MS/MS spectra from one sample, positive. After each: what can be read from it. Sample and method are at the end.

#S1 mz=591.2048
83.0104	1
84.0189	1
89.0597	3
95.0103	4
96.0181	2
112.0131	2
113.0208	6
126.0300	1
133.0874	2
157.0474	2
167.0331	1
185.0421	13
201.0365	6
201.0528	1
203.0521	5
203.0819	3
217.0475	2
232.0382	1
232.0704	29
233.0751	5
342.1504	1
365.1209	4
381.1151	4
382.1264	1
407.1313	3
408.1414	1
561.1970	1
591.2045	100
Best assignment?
Likely formula C27H36O13 ([M+Na]+, ion C27H36NaO13+). Confidence 0.98. Elutes at 2.4 min.
Structure candidates for C27H36O13 [M+Na]+, most likely first: Citrusin B, COc1cc(C(O)C(CO)Oc2c(OC)cc(C=CCO)cc2OC)ccc1OC1OC(CO)C(O)C(O)C1O, p=0.06 | COc1cc(C(O)C(COC2OC(CO)C(O)C(O)C2O)Oc2c(OC)cc(C=CCO)cc2OC)ccc1O, p=0.05 | Guaiacylglycerol beta-sinapyl ether 7-O-glucoside, COc1cc(C(OC2OC(CO)C(O)C(O)C2O)C(CO)Oc2c(OC)cc(C=CCO)cc2OC)ccc1O, p=0.05 | something else, p=0.84

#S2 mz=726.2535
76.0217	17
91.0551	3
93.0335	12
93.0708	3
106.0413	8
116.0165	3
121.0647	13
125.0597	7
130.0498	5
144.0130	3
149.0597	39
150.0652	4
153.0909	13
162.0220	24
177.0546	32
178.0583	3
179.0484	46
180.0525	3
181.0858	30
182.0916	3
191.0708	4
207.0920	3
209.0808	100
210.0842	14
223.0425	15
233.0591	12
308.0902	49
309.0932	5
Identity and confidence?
Tentative composition C32H44N3O14S+. Class: Carboxylic acids and derivatives. Confidence 0.84. Elutes at 2.4 min.
Structure candidates for C32H43N3O14S [M+H]+, most likely first: COc1cc(C(SCC(NC(=O)CCC(N)C(=O)O)C(=O)NCC(=O)O)C(CO)Oc2c(OC)cc(C=CCO)cc2OC)cc(OC)c1O (in silico), p=0.12 | something else, p=0.88

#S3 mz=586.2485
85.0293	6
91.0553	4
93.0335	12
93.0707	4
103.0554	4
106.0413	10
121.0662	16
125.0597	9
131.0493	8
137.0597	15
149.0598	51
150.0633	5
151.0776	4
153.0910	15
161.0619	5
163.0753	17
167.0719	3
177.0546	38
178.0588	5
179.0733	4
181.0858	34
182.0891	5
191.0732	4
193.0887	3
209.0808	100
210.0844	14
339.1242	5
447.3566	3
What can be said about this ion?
Tentatively Citrusin B, COc1cc(C(O)C(CO)Oc2c(OC)cc(C=CCO)cc2OC)ccc1OC1OC(CO)C(O)C(O)C1O or a related isomer (C27H36O13, [M+NH4]+). Confidence 0.52. Elutes at 2.4 min.
Structure candidates for C27H36O13 [M+NH4]+, most likely first: Citrusin B, COc1cc(C(O)C(CO)Oc2c(OC)cc(C=CCO)cc2OC)ccc1OC1OC(CO)C(O)C(O)C1O, p=0.29 | Guaiacylglycerol beta-sinapyl ether 7-O-glucoside, COc1cc(C(OC2OC(CO)C(O)C(O)C2O)C(CO)Oc2c(OC)cc(C=CCO)cc2OC)ccc1O, p=0.11 | COc1cc(C(O)C(CO)Oc2c(OC)cc(C=CCOC3OC(CO)C(O)C(O)C3O)cc2OC)ccc1O, p=0.03 | something else, p=0.57

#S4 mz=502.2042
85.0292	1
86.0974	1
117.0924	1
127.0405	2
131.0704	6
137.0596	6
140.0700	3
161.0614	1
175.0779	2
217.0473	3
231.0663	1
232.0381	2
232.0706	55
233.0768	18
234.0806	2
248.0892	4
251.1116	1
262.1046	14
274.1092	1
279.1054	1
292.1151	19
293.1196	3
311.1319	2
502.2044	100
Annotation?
Likely formula C24H33NO9 ([M+Na]+, ion C24H33NNaO9+). Confidence 0.76. Elutes at 2.4 min.
Structure candidates for C24H33NO9 [M+Na]+, most likely first: COc1cc(C(NCCO)C(CO)Oc2c(OC)cc(C=CCO)cc2OC)cc(OC)c1O (in silico), p=0.20 | something else, p=0.80

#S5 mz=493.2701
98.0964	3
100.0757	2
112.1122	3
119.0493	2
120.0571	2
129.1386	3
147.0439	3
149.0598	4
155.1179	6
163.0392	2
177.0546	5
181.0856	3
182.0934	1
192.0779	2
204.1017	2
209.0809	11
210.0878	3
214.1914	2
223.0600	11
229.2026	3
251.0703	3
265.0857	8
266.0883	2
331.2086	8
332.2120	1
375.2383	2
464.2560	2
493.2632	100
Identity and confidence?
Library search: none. No formula scored well. Low-mass fragments fit 129.1386 C7H17N2+, 112.1122 C7H14N+, 98.0964 C6H12N+. Elutes at 2.5 min.

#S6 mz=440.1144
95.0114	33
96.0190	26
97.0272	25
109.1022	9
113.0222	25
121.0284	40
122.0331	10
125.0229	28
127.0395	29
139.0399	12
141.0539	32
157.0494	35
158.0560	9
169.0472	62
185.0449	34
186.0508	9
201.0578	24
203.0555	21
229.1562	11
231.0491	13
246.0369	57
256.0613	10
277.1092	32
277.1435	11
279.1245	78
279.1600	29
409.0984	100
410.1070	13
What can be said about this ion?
Tentative composition C17H23NNaO11+. This scan alone may not settle the call. Confidence 0.69. Elutes at 2.5 min.

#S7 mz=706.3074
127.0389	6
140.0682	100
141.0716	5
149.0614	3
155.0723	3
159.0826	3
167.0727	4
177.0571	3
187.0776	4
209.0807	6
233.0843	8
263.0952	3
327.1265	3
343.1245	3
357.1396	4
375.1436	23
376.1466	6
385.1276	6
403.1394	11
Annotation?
Tentative composition C35H48NO14+. This scan alone may not settle the call. Some main peaks are unassigned, so the spectrum may be mixed. Elutes at 2.5 min.

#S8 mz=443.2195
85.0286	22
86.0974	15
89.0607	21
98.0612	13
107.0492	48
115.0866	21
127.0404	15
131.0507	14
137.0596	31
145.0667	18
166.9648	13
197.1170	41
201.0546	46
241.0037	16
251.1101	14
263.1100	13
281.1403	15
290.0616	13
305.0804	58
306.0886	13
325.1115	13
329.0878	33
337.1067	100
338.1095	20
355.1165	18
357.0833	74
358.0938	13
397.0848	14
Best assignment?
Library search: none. No formula scored well. Low-mass fragments fit 115.0866 C5H11N2O+, 85.0286 C4H5O2+. Elutes at 2.5 min.

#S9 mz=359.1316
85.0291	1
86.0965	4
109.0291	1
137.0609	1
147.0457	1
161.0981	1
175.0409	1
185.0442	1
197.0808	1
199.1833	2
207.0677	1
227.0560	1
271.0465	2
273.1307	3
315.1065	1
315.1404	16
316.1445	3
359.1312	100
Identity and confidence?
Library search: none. No formula scored well. Precursor loses CO2 to 315.1404, C3H2O3 to 273.1307. Low-mass fragments fit 86.0965 C5H12N+, 85.0291 C4H5O2+. Commonly read as 86.0965 (leucine or isoleucine immonium), though other structures fit. Elutes at 2.5 min.

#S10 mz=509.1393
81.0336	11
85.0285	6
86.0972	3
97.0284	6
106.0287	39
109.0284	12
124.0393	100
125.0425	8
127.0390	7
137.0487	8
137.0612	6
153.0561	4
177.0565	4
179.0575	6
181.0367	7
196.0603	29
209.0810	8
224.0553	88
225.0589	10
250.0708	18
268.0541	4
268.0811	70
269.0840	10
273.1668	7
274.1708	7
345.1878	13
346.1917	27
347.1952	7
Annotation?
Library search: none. No formula scored well. Low-mass fragments fit 85.0285 C4H5O2+, 81.0336 C5H5O+. Elutes at 2.5 min.

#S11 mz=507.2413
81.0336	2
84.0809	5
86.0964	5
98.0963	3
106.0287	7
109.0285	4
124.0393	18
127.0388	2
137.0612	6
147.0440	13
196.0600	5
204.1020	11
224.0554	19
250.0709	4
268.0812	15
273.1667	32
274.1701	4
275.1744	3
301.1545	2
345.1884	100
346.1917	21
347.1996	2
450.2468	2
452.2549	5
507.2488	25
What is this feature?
Likely formula C21H40O12 ([M+Na]+, ion C21H40NaO12+). Confidence 0.85. Elutes at 2.5 min.

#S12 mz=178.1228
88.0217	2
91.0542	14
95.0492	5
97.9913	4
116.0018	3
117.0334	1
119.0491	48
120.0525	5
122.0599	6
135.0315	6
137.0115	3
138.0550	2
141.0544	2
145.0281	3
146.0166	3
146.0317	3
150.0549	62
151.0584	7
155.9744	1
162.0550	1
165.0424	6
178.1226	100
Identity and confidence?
The ion is C11H16NO+. Elutes at 2.5 min.

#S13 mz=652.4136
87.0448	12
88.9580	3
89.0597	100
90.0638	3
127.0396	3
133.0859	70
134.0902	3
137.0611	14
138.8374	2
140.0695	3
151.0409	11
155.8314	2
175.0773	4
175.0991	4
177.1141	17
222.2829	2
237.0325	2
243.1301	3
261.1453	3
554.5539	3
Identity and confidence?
Likely HO-PEG14-OH, OCCOCCOCCOCCOCCOCCOCCOCCOCCOCCOCCOCCOCCOCCO (C28H58O15, [M+NH4]+). Class: Organooxygen compounds. Confidence 0.83. Elutes at 2.5 min.
Structure candidates for C28H58O15 [M+NH4]+, most likely first: HO-PEG14-OH, OCCOCCOCCOCCOCCOCCOCCOCCOCCOCCOCCOCCOCCOCCO, p=0.83 | something else, p=0.17

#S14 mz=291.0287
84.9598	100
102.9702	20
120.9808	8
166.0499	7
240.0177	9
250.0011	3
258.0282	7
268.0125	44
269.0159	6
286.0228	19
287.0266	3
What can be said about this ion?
Likely calcium adduct ion: CaC11H11N2O5+. Confidence 0.65. Elutes at 2.5 min.

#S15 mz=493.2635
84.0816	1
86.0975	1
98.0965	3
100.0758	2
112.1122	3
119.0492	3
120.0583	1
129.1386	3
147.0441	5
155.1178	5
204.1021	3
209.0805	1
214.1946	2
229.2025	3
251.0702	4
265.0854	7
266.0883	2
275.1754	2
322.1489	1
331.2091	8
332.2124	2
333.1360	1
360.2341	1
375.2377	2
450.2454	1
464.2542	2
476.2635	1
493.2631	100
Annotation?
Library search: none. No formula scored well. Precursor loses C6H10O5 to 331.2091. Low-mass fragments fit 129.1386 C7H17N2+, 112.1122 C7H14N+, 100.0758 C5H10NO+, 98.0965 C6H12N+, 84.0816 C5H10N+. Commonly read as 84.0816 (lysine or pipecolate immonium), though other structures fit. Elutes at 2.5 min.

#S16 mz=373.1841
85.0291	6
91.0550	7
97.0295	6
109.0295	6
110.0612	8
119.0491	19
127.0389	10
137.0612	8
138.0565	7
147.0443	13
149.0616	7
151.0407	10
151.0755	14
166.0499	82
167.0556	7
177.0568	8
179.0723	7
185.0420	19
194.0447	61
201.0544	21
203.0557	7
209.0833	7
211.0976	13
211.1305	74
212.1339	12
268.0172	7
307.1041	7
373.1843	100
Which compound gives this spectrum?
Tentative composition C16H30NaO8+. Elutes at 2.5 min.

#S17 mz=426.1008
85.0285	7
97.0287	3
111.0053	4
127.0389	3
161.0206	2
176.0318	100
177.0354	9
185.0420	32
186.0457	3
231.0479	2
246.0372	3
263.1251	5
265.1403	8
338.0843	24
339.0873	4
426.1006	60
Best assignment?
Likely formula C16H21NO11 ([M+Na]+, ion C16H21NNaO11+). Confidence 0.81. Elutes at 2.6 min.

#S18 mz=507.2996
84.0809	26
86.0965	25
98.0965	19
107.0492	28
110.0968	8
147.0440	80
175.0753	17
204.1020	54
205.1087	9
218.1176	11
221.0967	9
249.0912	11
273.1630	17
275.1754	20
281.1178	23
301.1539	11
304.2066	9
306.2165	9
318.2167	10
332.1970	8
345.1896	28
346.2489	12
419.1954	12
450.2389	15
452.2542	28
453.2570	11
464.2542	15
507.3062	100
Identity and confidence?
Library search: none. No formula scored well. Low-mass fragments fit 110.0968 C7H12N+, 98.0965 C6H12N+, 86.0965 C5H12N+, 84.0809 C5H10N+. Commonly read as 86.0965 (leucine or isoleucine immonium), 84.0809 (lysine or pipecolate immonium), though other structures fit. Elutes at 2.6 min.

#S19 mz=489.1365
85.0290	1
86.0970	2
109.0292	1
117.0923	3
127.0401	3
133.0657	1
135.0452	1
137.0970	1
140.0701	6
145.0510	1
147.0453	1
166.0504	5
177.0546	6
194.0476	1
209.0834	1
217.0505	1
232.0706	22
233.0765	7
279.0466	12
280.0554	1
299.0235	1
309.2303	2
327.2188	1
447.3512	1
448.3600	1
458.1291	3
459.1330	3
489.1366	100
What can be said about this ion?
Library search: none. No formula scored well. Low-mass fragments fit 86.0970 C5H12N+, 85.0290 C4H5O2+. Elutes at 2.6 min.

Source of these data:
Organism or sample type: Zea mays with Bacillus subtilis
MS platform: Q-Exactive
Preparation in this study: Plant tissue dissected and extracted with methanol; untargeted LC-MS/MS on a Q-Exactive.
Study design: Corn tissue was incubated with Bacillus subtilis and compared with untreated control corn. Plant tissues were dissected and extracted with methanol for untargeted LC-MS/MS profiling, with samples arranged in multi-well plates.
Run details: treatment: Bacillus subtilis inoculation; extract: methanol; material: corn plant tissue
Data set: Corn-Bacillus Interaction V
